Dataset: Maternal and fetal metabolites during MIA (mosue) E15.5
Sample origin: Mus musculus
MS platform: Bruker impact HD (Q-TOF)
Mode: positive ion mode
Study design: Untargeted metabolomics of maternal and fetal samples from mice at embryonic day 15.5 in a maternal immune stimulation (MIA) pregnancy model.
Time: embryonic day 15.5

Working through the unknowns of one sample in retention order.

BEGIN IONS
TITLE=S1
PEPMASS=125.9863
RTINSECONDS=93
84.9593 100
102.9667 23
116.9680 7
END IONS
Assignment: Reads as inorganic or metal-containing ion. This scan alone may not settle the call.

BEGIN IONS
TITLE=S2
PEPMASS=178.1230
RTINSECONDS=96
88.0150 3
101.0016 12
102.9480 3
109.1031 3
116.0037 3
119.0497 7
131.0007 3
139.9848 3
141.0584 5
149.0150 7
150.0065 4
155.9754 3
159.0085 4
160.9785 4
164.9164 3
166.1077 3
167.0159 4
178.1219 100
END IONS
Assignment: Tentative composition C11H16NO+. This scan alone may not settle the call.

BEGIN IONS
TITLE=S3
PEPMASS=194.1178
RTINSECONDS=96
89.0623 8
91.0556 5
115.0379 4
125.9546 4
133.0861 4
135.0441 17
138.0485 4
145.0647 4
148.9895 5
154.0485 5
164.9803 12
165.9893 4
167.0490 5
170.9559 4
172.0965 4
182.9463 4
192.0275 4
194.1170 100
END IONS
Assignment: Tentative composition C11H16NO2+.

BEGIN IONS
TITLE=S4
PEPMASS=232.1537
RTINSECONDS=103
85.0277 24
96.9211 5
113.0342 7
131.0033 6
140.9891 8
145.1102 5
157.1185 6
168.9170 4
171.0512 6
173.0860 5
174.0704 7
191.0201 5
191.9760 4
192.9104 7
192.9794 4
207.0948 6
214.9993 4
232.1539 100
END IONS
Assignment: Tentative composition C11H22NO4+.

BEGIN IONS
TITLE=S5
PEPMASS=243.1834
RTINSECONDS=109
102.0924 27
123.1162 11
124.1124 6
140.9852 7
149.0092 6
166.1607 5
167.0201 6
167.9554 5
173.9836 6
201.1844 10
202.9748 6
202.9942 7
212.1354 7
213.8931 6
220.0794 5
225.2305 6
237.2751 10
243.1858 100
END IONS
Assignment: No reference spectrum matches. Formula: undetermined.

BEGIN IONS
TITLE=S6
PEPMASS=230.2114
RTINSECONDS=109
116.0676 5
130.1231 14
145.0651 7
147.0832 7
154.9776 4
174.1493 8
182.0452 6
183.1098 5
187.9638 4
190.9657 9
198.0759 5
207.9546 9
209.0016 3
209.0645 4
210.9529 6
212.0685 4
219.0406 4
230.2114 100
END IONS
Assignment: Tentative composition C13H28NO2+.

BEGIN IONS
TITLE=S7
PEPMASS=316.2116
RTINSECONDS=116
95.0879 1
98.0445 1
102.0905 22 C5H12NO+
103.0939 1
115.0385 2 C5H7O3+
123.1147 6
128.1064 4 C7H14NO+ loss of C9H16O4
133.0465 1
149.0124 1
149.0620 4
184.1595 1
190.9453 1
260.2659 2
263.9861 1
277.9567 1
297.8855 1
300.0836 1
316.2118 100 precursor
END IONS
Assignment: C16H30NO5+; most likely C16H29NO5 as [M+H]+. No structure assigned. This scan alone may not settle the call.
Structure candidates for C16H29NO5 [M+H]+, most likely first: COC(=O)CCC(=O)OCCN1C(C)(C)CC(O)CC1(C)C: 31%; C=C(CC(=O)OC)OOCCN1C(C)(C)CC(O)CC1(C)C: 13%; not listed: 56%

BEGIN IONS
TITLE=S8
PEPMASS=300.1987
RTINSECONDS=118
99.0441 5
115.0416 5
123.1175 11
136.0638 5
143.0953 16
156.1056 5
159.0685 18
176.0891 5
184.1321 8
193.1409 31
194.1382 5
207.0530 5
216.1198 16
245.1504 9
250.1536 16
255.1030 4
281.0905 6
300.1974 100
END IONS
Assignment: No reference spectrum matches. Formula: undetermined.

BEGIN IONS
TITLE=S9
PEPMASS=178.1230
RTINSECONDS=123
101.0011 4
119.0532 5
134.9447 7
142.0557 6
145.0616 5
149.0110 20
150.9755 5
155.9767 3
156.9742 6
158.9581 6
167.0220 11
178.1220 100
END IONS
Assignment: Tentative composition C11H16NO+. This scan alone may not settle the call.

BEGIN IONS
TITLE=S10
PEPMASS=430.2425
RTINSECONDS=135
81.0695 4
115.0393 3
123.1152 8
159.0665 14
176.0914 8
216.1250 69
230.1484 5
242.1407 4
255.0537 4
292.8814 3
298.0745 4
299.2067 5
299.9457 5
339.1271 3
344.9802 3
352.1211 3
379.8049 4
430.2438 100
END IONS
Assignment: Tentative composition C21H36NO8+.

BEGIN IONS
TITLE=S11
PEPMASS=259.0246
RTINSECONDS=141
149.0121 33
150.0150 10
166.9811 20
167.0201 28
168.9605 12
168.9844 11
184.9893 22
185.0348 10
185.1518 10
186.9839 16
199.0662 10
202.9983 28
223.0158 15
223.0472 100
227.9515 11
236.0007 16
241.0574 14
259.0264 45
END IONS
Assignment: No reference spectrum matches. Formula: undetermined. Mass differences fit HCl to 223.0472.

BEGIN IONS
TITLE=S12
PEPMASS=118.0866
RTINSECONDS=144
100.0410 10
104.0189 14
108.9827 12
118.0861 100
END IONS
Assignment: Tentative composition C5H12NO2+.

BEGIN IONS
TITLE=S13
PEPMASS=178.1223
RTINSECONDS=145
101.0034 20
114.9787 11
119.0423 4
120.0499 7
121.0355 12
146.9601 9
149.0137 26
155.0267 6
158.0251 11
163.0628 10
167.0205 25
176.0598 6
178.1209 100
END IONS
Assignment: Tentative composition C11H16NO+. This scan alone may not settle the call.

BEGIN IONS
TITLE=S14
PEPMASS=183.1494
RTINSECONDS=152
93.0703 3
97.9722 3
107.0881 6
141.9598 5
142.0681 3
156.1382 100 C9H18NO+ loss of HCN
157.1155 3
157.1412 9
158.9748 2
159.9706 10
161.0715 3
161.0962 3
164.9787 2
164.9977 3
171.0776 2
176.9797 5
179.1069 5
183.1485 83 precursor
END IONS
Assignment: C10H19N2O+; most likely C10H18N2O as [M+H]+. No structure assigned. This scan alone may not settle the call.

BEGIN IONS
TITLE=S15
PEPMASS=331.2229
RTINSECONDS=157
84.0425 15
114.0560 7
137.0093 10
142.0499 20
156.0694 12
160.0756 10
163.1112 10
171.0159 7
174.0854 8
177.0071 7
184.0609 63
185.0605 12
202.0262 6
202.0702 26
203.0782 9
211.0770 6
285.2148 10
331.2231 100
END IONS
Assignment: Composition C16H31N2O5+; not identified further. This scan alone may not settle the call.

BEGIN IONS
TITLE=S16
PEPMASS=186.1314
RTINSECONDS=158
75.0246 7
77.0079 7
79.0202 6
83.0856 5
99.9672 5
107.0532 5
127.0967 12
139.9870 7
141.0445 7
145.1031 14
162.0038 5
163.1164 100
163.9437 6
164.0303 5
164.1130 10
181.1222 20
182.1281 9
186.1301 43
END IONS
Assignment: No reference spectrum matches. Formula: undetermined.

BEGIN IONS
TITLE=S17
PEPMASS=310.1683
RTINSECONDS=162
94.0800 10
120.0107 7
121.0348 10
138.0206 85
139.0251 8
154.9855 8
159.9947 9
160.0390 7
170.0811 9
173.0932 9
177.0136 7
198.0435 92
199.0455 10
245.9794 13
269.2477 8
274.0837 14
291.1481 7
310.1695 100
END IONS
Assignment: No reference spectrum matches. Tentative formulas, best first: C13H28NO5S+ (score 0.08, explains 49%).

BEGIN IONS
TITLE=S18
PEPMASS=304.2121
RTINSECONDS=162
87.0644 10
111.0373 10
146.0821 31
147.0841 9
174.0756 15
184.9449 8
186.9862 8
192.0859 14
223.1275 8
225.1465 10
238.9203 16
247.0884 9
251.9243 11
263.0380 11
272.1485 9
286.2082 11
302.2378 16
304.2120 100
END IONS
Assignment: Composition C15H30NO5+; not identified further. This scan alone may not settle the call.

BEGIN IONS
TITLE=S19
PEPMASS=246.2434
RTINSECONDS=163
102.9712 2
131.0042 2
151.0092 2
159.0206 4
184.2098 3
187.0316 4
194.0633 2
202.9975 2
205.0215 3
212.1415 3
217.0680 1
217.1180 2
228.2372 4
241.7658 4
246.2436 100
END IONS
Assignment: Tentative composition C14H32NO2+. This scan alone may not settle the call.

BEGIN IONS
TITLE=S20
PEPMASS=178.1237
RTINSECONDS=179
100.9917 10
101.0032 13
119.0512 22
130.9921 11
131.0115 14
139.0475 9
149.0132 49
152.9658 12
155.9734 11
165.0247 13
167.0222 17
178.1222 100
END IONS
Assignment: Composition C11H16NO+; not identified further. This scan alone may not settle the call. Much of the strong signal is not assigned to this ion.

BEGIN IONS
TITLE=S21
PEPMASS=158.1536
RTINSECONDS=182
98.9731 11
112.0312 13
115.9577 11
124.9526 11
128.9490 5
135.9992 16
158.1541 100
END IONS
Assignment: Tentative composition C9H20NO+. This scan alone may not settle the call.

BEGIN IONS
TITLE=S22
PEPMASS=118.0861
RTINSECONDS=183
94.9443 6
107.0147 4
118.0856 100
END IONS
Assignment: Tentative composition C5H12NO2+. This scan alone may not settle the call.

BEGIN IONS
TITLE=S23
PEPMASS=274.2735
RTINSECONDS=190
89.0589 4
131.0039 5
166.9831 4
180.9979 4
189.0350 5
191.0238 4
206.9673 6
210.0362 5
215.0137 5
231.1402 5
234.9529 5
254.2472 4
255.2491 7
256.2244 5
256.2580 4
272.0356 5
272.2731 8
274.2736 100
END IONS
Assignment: Tentative composition C16H36NO2+.

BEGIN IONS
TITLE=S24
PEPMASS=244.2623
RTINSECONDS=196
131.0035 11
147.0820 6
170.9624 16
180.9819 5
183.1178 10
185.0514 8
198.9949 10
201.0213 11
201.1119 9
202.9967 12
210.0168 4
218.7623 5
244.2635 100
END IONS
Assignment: Tentative composition C15H34NO+. This scan alone may not settle the call.

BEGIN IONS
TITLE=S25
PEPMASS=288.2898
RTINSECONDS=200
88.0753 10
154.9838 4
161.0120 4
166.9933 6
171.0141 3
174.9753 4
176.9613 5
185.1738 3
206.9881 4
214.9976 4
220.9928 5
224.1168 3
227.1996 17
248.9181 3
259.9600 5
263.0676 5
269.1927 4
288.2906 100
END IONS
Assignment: Tentative composition C17H38NO2+.
